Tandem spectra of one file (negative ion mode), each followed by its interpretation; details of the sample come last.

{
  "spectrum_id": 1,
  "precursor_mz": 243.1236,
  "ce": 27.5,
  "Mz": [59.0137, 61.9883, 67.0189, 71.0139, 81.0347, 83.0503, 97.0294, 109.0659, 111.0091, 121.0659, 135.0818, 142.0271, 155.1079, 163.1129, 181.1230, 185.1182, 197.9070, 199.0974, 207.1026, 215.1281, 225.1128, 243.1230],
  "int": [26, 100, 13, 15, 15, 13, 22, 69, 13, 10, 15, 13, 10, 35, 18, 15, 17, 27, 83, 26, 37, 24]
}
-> Composition C12H19O5-; not identified further.
Annotated peaks: 243.1230: precursor; 225.1128: C12H17O4- (H2O lost); 207.1026: C12H15O3- (2 H2O lost); 199.0974: C10H15O4- (C2H4O lost); 185.1182: C10H17O3- (C2H2O2 lost); 181.1230: C11H17O2- (CH2O3 lost); 163.1129: C11H15O- (CH4O4 lost); 155.1079: C9H15O2- (C3H4O3 lost); 142.0271: C6H6O4-•; 135.0818: C9H11O- (C3H8O4 lost); 121.0659: C8H9O- (C4H10O4 lost); 111.0091: C5H3O3- (C7H16O2 lost); 109.0659: C7H9O- (C5H10O4 lost); 97.0294: C5H5O2- (C7H14O3 lost); 83.0503: C5H7O- (C7H12O4 lost); 81.0347: C5H5O- (C7H14O4 lost); 71.0139: C3H3O2- (C9H16O3 lost); 67.0189: C4H3O- (C8H16O4 lost); 59.0137: C2H3O2- (C10H16O3 lost)

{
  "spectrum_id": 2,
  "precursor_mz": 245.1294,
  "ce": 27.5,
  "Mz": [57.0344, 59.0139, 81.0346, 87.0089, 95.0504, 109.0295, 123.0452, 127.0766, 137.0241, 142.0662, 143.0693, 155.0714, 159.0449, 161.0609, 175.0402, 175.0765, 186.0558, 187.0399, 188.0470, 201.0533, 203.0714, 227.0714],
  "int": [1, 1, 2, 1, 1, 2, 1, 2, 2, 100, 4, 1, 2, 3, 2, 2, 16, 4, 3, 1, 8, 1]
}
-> Tentative composition C14H17N2O2-.
Annotated peaks: 186.0558: C11H8NO2- (C3H9N lost); 142.0662: C10H8N- (C4H9NO2 lost)

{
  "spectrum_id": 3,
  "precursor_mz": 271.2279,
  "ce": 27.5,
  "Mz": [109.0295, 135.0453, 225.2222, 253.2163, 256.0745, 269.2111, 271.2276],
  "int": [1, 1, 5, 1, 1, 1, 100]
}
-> Composition C16H31O3-; not identified further.

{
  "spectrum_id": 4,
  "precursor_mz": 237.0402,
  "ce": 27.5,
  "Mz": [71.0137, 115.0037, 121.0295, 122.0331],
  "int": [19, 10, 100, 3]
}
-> [M-H]- of C11H10O6; best candidate, uncertain: 2-(benzoyloxy)butanedioic acid, O=C(O)CC(OC(=O)c1ccccc1)C(=O)O. Likely class: Benzene and substituted derivatives.
Annotated peaks: 121.0295: C7H5O2- (C4H4O4 lost); 115.0037: C4H3O4- (C7H6O2 lost); 71.0137: C3H3O2- (C8H6O4 lost)
Ranked candidates for C11H10O6 [M-H]-: 2-(benzoyloxy)butanedioic acid, O=C(O)CC(OC(=O)c1ccccc1)C(=O)O (70%); not listed (30%)

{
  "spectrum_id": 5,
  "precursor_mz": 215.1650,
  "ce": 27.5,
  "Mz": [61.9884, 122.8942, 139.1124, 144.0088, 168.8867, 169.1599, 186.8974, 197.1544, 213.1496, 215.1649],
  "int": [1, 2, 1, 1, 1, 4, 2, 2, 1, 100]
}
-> Composition C12H23O3-; not identified further.

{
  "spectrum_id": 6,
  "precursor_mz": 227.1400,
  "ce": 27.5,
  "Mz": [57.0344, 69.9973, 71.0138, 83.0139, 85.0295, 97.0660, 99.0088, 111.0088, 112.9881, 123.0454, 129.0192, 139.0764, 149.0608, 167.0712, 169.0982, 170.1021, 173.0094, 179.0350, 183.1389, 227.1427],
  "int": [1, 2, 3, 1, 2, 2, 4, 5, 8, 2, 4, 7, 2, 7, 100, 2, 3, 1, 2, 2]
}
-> Tentative composition C11H19N2O3-.
Annotated peaks: 227.1427: precursor; 169.0982: C8H13N2O2- (C3H6O lost); 167.0712: C9H11O3- (C2H8N2 lost); 139.0764: C8H11O2- (C3H8N2O lost); 111.0088: C5H3O3- (C6H16N2 lost); 99.0088: C4H3O3- (C7H16N2 lost)

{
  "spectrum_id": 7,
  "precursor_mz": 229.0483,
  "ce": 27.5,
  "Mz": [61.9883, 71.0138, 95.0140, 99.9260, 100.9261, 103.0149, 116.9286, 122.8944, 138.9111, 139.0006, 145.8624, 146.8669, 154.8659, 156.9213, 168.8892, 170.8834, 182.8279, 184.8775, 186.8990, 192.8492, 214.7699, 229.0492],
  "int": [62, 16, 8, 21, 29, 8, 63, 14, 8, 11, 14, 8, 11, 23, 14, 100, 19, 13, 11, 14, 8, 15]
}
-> Reads as inorganic or metal-containing ion.

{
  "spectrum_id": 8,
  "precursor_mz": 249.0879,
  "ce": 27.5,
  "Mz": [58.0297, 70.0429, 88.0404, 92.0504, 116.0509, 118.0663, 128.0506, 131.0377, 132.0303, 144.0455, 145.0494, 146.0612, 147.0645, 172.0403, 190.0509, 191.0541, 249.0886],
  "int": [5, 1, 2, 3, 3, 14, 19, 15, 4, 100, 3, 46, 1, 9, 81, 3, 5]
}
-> Likely 2-acetamido-4-(2-aminophenyl)-4-oxobutanoic acid, CC(=O)NC(CC(=O)c1ccccc1N)C(=O)O (C12H14N2O4, [M-H]-). Likely class: Organooxygen compounds.
Annotated peaks: 249.0886: precursor; 190.0509: C10H8NO3- (*C(CC(=O)c1ccccc1N)C(=O)O); 172.0403: C10H6NO2- (C2H7NO2 lost); 146.0612: C9H8NO- (C3H5NO3 lost); 144.0455: C9H6NO- (C3H7NO3 lost); 131.0377: C8H5NO-•; 128.0506: C9H6N- (C3H7NO4 lost); 118.0663: C8H8N- (C4H5NO4 lost); 58.0297: C2H4NO- (C10H9NO3 lost)
Ranked candidates for C12H14N2O4 [M-H]-: 2-acetamido-4-(2-aminophenyl)-4-oxobutanoic acid, CC(=O)NC(CC(=O)c1ccccc1N)C(=O)O (83%); not listed (17%)

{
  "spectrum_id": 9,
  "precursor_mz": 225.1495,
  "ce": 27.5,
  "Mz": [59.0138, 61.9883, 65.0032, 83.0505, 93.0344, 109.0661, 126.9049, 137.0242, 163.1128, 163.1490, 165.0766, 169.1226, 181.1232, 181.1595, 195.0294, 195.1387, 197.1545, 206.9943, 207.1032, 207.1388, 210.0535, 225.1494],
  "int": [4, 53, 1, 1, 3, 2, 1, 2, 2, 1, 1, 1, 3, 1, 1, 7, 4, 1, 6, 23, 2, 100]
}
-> Composition C13H21O3-; not identified further.

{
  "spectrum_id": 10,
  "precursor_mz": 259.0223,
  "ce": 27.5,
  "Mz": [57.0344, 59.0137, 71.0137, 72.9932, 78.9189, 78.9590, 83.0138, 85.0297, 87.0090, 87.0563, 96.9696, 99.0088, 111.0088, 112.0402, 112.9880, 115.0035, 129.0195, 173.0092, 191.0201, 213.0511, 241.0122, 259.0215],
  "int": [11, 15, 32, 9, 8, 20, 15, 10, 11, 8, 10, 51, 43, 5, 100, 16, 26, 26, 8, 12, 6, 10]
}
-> Precursor loses C6H10O5 to 96.9696, C6H12O6 to 78.9590. Formula candidates: C6H12O9P- 0.86. Top candidate: [M-H]- of C6H13O9P. If C6H12O9P-: main product ions: 241.0122 C6H10O8P-, 173.0092 C6H5O6-, 129.0195 C5H5O4-, 115.0035 C4H3O4-, 112.9880 C4HO4-, 111.0088 C5H3O3-, 99.0088 C4H3O3-, 96.9696 H2O4P-, 87.0090 C3H3O3-, 85.0297 C4H5O2-, 83.0138 C4H3O2-, 78.9590 O3P-, 72.9932 C2HO3-, 71.0137 C3H3O2-, 59.0137 C2H3O2-, 57.0344 C3H5O-. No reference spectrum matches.

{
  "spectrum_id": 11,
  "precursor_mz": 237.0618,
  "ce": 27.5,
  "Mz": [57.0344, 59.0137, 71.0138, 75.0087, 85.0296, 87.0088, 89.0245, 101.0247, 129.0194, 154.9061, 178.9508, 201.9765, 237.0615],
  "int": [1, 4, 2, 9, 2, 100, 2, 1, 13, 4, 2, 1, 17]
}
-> [M-H]- of C8H14O8; best candidate, uncertain: O=C(O)C(=O)CC(O)C(O)C(O)C(O)CO.
Annotated peaks: 237.0615: precursor; 129.0194: C5H5O4- (C3H8O4 lost); 87.0088: C3H3O3- (C5H10O5 lost); 75.0087: C2H3O3- (C6H10O5 lost)
Ranked candidates for C8H14O8 [M-H]-: O=C(O)C(=O)CC(O)C(O)C(O)C(O)CO (51%); 3-Deoxy-manno-oct-2-ulosonic acid, O=C(O)C1(O)CC(O)C(O)C(C(O)CO)O1 (26%); not listed (23%)

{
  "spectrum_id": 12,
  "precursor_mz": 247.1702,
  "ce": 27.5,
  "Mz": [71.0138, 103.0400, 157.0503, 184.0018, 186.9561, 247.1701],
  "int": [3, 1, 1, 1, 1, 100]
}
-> Fragments with one fitting formula: 71.0138 C3H3O2-. No formula scored well. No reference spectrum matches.

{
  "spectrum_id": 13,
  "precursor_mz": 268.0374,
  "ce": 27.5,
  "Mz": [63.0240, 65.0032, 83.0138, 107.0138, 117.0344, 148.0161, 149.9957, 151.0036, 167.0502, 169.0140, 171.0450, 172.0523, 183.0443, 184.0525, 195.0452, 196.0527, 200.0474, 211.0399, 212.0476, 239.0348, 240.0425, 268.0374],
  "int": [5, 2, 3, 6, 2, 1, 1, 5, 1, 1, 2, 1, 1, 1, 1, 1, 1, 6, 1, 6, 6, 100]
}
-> Precursor loses CO to 240.0425. Fragments with one fitting formula: 83.0138 C4H3O2-, 63.0240 C5H3-. No formula scored well. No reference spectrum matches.

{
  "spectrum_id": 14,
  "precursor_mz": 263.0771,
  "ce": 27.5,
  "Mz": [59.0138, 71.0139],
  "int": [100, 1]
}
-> Ion C10H15O8-, likely [M-H]- of C10H16O8; structure open.
Annotated peaks: 59.0138: C2H3O2-

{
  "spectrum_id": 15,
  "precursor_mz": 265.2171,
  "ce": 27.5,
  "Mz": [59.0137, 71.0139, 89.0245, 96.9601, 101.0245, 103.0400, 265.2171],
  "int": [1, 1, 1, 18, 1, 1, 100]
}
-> Tentative composition C17H29O2-.

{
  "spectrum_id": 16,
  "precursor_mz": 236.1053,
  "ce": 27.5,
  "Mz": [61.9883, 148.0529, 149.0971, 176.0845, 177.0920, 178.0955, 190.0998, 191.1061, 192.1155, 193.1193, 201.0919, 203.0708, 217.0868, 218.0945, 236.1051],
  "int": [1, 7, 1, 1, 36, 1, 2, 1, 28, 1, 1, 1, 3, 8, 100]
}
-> Precursor loses H2O to 218.0945, CO2 to 192.1155. No formula scored well. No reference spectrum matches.

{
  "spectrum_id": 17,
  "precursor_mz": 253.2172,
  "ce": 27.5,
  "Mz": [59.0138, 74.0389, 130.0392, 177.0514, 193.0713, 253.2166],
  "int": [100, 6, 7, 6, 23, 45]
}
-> Ion C16H29O2-, likely [M-H]- of C16H30O2; structure open.
Annotated peaks: 253.2166: precursor; 59.0138: C2H3O2- (C14H26 lost)
Ranked candidates for C16H30O2 [M-H]-: 11Z-Tetradecenyl acetate, CCC=CCCCCCCCCCCOC(C)=O (30%); not listed (70%)

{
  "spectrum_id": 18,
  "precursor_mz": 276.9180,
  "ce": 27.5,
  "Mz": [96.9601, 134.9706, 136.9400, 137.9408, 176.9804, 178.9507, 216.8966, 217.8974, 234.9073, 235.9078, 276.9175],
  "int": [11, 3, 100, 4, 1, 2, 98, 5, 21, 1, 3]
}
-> Reads as inorganic or metal-containing ion.

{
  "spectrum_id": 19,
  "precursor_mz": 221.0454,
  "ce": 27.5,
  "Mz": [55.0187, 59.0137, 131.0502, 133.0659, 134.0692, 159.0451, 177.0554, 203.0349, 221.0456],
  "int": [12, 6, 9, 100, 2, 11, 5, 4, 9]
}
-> Likely 2-Succinylbenzoate, O=C(O)CCC(=O)c1ccccc1C(=O)O (C11H10O5, [M-H]-). Likely class: Organooxygen compounds.
Annotated peaks: 221.0456: precursor; 177.0554: C10H9O3- (CO2 lost); 159.0451: C10H7O2- (CH2O3 lost); 133.0659: C9H9O- (C2O4 lost); 131.0502: C9H7O- (C2H2O4 lost); 59.0137: C2H3O2- acetate or sugar cross-ring ion; 55.0187: C3H3O- (C8H6O4 lost)
Ranked candidates for C11H10O5 [M-H]-: 2-Succinylbenzoate, O=C(O)CCC(=O)c1ccccc1C(=O)O (74%); not listed (26%)

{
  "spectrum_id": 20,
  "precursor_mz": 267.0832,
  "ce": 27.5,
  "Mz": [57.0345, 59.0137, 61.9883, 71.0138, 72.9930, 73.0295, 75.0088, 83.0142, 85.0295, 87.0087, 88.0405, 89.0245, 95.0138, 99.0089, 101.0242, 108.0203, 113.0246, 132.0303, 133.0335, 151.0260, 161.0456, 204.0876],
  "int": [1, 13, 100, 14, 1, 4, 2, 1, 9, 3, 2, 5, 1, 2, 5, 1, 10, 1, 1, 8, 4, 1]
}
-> Formula candidates: C8H15N2O8- 0.78. If C8H15N2O8-: fragment formulas: 151.0260 C4H7O6-, 113.0246 C5H5O3-, 101.0242 C4H5O3-, 89.0245 C3H5O3-, 85.0295 C4H5O2-, 73.0295 C3H5O2-, 71.0138 C3H3O2-, 59.0137 C2H3O2-. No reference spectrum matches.

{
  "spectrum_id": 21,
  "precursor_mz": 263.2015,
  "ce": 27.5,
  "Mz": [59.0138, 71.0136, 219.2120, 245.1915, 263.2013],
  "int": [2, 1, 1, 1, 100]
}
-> Tentatively the lipid FA 17:3 (C17H28O2, [M-H]-).
Annotated peaks: 263.2013: precursor; 245.1915: C17H25O- (H2O lost); 219.2120: C16H27- (CO2 lost); 71.0136: C3H3O2- (C14H24 lost); 59.0138: C2H3O2-

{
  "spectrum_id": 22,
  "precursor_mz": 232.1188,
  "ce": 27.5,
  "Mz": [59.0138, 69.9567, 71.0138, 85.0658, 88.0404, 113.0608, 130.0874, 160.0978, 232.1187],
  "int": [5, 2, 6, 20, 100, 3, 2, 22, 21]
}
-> Ion C10H18NO5-, likely [M-H]- of C10H19NO5; structure open.
Annotated peaks: 232.1187: precursor; 160.0978: C7H14NO3- (C3H4O2 lost); 88.0404: C3H6NO2- (C7H12O3 lost); 85.0658: C5H9O- (C5H9NO4 lost); 71.0138: C3H3O2- (C7H15NO3 lost); 59.0138: C2H3O2- (C8H15NO3 lost)
Ranked candidates for C10H19NO5 [M-H]-: CC(C)(CCO)C(O)C(=O)NCCC(=O)O (24%); CC(O)C(C)(C)C(O)C(=O)NCCC(=O)O (5%); CCC(C)(CO)C(O)C(=O)NCCC(=O)O (in silico) (5%); not listed (66%)

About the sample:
Organism listed for the study: Robinia pseudoacacia
Mass spectrometer: Q Exactive
Data set: Reference metabolome of Robinia pseudoacacia, several tissues, redundant spectra removed
